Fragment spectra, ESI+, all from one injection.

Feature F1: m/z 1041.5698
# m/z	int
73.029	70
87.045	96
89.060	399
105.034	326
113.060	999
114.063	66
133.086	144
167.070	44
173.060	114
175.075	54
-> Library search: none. No formula scored well. By mass alone: 89.060 C4H9O2+, 87.045 C4H7O2+, 73.029 C3H5O2+. RT 23.5 min.

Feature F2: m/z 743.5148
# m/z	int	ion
59.050	229	C3H7O+
69.034	130	C4H5O+
87.045	137	C4H7O2+
89.060	512	C4H9O2+
105.034	468	C7H5O+
113.060	999	C6H9O2+
133.086	166
173.060	167
227.200	769	C14H27O2+
228.204	125
-> Ion formula probably C37H75O14+. (p = 0.56). RT 23.6 min.
Candidates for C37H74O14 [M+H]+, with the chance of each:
- CCCCCCCCCCCC(=O)OCCOCCOCCOCCOCCOCCOCCOCCOCCOCCOCCOCCOC, p=39%
- something else, p=61%

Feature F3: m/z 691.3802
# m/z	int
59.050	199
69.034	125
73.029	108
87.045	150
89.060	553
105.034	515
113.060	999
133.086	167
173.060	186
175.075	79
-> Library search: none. Tentative formulas, best first: C41H55O9+ (score 0.09, explains 93%). By mass alone: 89.060 C4H9O2+, 87.045 C4H7O2+, 73.029 C3H5O2+, 59.050 C3H7O+. RT 23.6 min.

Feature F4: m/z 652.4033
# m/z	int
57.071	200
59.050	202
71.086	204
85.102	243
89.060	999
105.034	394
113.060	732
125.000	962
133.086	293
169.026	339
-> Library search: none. No formula scored well. By mass alone: 89.060 C4H9O2+, 85.102 C6H13+, 71.086 C5H11+, 59.050 C3H7O+, 57.071 C4H9+. RT 23.6 min.

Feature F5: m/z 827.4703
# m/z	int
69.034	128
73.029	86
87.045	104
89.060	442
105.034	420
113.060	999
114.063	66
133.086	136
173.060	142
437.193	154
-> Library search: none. No formula scored well. By mass alone: 89.060 C4H9O2+, 87.045 C4H7O2+, 73.029 C3H5O2+. RT 23.6 min.

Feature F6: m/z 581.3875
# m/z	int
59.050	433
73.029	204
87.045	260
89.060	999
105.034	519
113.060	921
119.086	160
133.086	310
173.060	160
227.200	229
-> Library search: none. Tentative formulas, best first: C29H57O11+ (score 0.18, explains 97%). By mass alone: 89.060 C4H9O2+, 87.045 C4H7O2+, 73.029 C3H5O2+, 59.050 C3H7O+. RT 23.6 min.

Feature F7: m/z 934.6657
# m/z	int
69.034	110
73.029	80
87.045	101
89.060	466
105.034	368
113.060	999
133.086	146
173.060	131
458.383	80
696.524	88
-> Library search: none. No formula scored well. By mass alone: 89.060 C4H9O2+, 87.045 C4H7O2+, 73.029 C3H5O2+. RT 23.6 min.

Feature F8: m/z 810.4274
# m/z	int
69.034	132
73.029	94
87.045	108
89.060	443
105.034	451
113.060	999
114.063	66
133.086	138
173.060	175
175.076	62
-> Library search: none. No formula scored well. By mass alone: 89.060 C4H9O2+, 87.045 C4H7O2+, 73.029 C3H5O2+. RT 23.6 min.

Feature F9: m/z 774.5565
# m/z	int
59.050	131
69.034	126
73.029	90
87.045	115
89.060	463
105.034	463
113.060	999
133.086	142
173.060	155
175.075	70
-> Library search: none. No formula scored well. By mass alone: 89.060 C4H9O2+, 87.045 C4H7O2+, 73.029 C3H5O2+, 59.050 C3H7O+. RT 23.6 min.

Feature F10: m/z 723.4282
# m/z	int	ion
59.050	118	C3H7O+
69.034	131	C4H5O+
73.029	102	C3H5O2+
87.045	131	C4H7O2+
89.060	543	C4H9O2+
105.034	487	C7H5O+
113.060	999	C6H9O2+
125.000	161	C4H6KO2+
133.086	155
173.060	200
-> Ion formula probably C34H68KO13+. This ion alone may not settle the call. (p = 0.70). RT 23.6 min.

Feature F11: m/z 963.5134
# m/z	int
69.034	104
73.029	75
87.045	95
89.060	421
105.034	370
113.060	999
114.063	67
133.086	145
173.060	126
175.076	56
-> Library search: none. No formula scored well. By mass alone: 89.060 C4H9O2+, 87.045 C4H7O2+, 73.029 C3H5O2+. RT 23.6 min.

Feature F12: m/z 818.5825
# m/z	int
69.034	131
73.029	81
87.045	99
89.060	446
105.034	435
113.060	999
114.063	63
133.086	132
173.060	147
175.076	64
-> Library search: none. No formula scored well. By mass alone: 89.060 C4H9O2+, 87.045 C4H7O2+, 73.029 C3H5O2+. RT 23.6 min.

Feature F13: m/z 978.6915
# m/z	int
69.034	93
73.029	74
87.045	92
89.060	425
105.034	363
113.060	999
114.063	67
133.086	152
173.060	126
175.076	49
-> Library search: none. No formula scored well. By mass alone: 89.060 C4H9O2+, 87.045 C4H7O2+, 73.029 C3H5O2+. RT 23.6 min.

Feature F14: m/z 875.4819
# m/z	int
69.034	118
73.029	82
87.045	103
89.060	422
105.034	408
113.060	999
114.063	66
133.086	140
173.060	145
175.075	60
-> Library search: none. No formula scored well. By mass alone: 89.060 C4H9O2+, 87.045 C4H7O2+, 73.029 C3H5O2+. RT 23.6 min.

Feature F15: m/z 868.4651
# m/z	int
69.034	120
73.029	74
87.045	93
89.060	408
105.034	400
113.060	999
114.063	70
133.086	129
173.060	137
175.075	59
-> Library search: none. No formula scored well. By mass alone: 89.060 C4H9O2+, 87.045 C4H7O2+, 73.029 C3H5O2+. RT 23.6 min.

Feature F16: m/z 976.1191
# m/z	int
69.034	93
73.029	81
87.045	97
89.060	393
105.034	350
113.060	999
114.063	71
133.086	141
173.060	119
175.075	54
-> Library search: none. No formula scored well. By mass alone: 89.060 C4H9O2+, 87.045 C4H7O2+, 73.029 C3H5O2+. RT 23.7 min.

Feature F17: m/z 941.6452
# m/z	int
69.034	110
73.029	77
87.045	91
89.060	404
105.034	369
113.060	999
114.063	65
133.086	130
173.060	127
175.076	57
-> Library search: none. No formula scored well. By mass alone: 89.060 C4H9O2+, 87.045 C4H7O2+, 73.029 C3H5O2+. RT 23.7 min.

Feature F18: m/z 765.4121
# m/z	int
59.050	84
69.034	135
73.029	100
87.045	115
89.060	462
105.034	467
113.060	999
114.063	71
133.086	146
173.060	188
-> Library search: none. No formula scored well. By mass alone: 89.060 C4H9O2+, 87.045 C4H7O2+, 73.029 C3H5O2+, 59.050 C3H7O+. RT 23.7 min.

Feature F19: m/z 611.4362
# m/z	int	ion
87.045	260	C4H7O2+
89.060	746	C4H9O2+
101.060	88	C5H9O2+
105.034	483	C7H5O+
113.060	999	C6H9O2+
117.091	93	C6H13O2+
121.065	91	C8H9O+
133.086	393
173.060	208
175.076	105	C11H11O2+
-> Ion formula probably C31H63O11+. This ion alone may not settle the call. (p = 0.82). RT 23.7 min.

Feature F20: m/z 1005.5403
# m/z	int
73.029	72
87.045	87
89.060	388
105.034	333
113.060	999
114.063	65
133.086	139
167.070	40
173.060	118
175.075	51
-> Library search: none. No formula scored well. By mass alone: 89.060 C4H9O2+, 87.045 C4H7O2+, 73.029 C3H5O2+. RT 23.7 min.

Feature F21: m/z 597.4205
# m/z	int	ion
59.050	212	C3H7O+
73.029	90	C3H5O2+
87.045	126	C4H7O2+
89.060	558	C4H9O2+
105.034	217	C7H5O+
113.060	386	C6H9O2+
133.086	165
171.138	126	C10H19O2+
227.200	999	C14H27O2+
228.204	165
-> Ion formula probably C30H61O11+. (p = 0.68). RT 23.7 min.
Candidates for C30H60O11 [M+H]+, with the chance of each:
- CCCCCCCCCCCC(=O)OCCOCCOCCOCCOCCOCCOCCOCCOCCO, p=28%
- something else, p=72%

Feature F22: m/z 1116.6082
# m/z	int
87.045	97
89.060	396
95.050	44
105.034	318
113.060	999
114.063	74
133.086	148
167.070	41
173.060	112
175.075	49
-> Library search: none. No formula scored well. By mass alone: 89.060 C4H9O2+, 87.045 C4H7O2+. RT 23.7 min.

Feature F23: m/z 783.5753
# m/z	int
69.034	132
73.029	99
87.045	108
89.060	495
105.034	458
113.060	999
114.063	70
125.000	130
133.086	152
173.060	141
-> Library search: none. No formula scored well. By mass alone: 89.060 C4H9O2+, 87.045 C4H7O2+, 73.029 C3H5O2+. RT 23.7 min.

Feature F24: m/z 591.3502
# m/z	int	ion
59.050	290	C3H7O+
87.045	212	C4H7O2+
89.060	999	C4H9O2+
91.058	225
105.034	317	C7H5O+
113.060	595	C6H9O2+
125.000	748	C4H6KO2+
133.086	241
285.009	196
589.391	358
-> [M+K]+ of C28H56O10; a weak lead is CCCCCCCCCCCC(=O)OCCOCCOCCOCCOCCOCCOCCOCCO or something close to it. Likely class: Fatty Acyls. This ion alone may not settle the call. (p = 0.59). RT 23.7 min.

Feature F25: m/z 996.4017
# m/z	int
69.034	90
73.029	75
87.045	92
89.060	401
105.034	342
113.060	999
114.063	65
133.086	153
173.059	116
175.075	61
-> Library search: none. No formula scored well. By mass alone: 89.060 C4H9O2+, 87.045 C4H7O2+, 73.029 C3H5O2+. RT 23.7 min.

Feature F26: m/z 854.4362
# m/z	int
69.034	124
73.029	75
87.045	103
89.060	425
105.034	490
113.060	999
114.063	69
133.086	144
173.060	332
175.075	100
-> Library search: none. No formula scored well. By mass alone: 89.060 C4H9O2+, 87.045 C4H7O2+, 73.029 C3H5O2+. RT 23.7 min.

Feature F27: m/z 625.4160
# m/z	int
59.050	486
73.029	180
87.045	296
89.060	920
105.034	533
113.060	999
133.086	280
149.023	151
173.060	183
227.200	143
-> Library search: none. Tentative formulas, best first: C31H61O12+ (score 0.15, explains 100%). By mass alone: 89.060 C4H9O2+, 87.045 C4H7O2+, 73.029 C3H5O2+, 59.050 C3H7O+. RT 23.7 min.

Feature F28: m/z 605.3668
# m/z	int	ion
59.050	447	C3H7O+
69.034	123	C4H5O+
73.029	170	C3H5O2+
87.045	284	C4H7O2+
89.060	999	C4H9O2+
105.034	575	C7H5O+
113.060	962	C6H9O2+
133.086	310
173.060	190
175.075	141	C11H11O2+
-> [M+K]+ of C29H58O10; a weak lead is CCCCCCCCCCCC(=O)OCCOCCOCCOCCOCCOCCOCCOCCOC or something close to it. This ion alone may not settle the call. (p = 0.58). RT 23.7 min.

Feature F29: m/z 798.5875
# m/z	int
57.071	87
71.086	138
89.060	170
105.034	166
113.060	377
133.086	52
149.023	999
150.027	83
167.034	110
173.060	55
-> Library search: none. No formula scored well. By mass alone: 89.060 C4H9O2+, 71.086 C5H11+, 57.071 C4H9+. RT 23.8 min.

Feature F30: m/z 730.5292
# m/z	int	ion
59.050	180	C3H7O+
69.034	130	C4H5O+
73.029	110	C3H5O2+
87.045	142	C4H7O2+
89.060	570	C4H9O2+
105.034	482	C7H5O+
113.060	999	C6H9O2+
133.086	171
173.060	174
227.200	204	C14H27O2+
-> Ion formula probably C36H76NO13+. (p = 0.51). RT 23.8 min.
Candidates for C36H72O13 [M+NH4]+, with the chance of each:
- CCCCCCCCCCCC(=O)OCCOCCOCCOCCOCCOCCOCCOCCOCCOCCOCCOCC, p=13%
- something else, p=87%

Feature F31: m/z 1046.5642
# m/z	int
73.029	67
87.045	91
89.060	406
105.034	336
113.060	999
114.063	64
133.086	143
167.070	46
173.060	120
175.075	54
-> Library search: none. No formula scored well. By mass alone: 89.060 C4H9O2+, 87.045 C4H7O2+, 73.029 C3H5O2+. RT 23.8 min.

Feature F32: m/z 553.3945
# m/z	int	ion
57.071	73	C4H9+
59.050	129	C3H7O+
71.086	66	C5H11+
87.045	90	C4H7O2+
89.060	464	C4H9O2+
105.034	141	C7H5O+
113.060	168	C6H9O2+
133.086	129
227.200	999	C14H27O2+
228.204	169
-> Ion formula probably C28H57O10+. (p = 0.80). RT 23.8 min.

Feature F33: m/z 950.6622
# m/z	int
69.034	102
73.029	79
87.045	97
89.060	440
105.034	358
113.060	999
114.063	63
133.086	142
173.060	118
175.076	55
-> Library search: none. No formula scored well. By mass alone: 89.060 C4H9O2+, 87.045 C4H7O2+, 73.029 C3H5O2+. RT 23.8 min.

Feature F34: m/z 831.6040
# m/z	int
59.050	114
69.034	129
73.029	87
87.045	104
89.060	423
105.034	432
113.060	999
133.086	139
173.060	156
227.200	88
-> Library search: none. No formula scored well. By mass alone: 89.060 C4H9O2+, 87.045 C4H7O2+, 73.029 C3H5O2+, 59.050 C3H7O+. RT 23.8 min.

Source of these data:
Organism: Theonella swinhoei
MS platform: Q Exactive
Study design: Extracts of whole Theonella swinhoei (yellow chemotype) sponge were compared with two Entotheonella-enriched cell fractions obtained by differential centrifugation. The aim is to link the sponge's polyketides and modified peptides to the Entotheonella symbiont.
Sample metadata: strain: yellow chemotype
Project: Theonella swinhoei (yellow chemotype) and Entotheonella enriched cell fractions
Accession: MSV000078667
